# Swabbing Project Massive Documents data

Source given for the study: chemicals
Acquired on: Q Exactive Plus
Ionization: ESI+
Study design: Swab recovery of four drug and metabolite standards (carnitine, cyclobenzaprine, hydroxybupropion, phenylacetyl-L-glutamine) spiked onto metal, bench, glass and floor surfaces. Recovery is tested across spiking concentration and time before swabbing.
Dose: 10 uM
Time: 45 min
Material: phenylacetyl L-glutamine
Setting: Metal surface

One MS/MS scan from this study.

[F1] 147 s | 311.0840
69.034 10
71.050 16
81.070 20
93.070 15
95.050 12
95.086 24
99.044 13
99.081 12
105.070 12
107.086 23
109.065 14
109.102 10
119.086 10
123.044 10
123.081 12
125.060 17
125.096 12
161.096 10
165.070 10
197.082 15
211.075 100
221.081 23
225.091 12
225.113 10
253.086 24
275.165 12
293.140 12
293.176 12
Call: Ion formula probably C12H15N4O4S+. This scan alone may not settle the call. (p = 0.60).
Peak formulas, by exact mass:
69.034: C4H5O+
71.050: C4H7O+
81.070: C6H9+
93.070: C7H9+
95.050: C6H7O+
95.086: C7H11+
99.044: C5H7O2+
99.081: C6H11O+
105.070: C8H9+
107.086: C8H11+
109.065: C7H9O+
109.102: C8H13+
119.086: C9H11+
123.044: C7H7O2+
123.081: C8H11O+
125.060: C7H9O2+
125.096: C8H13O+
225.113: C10H15N3O3+•
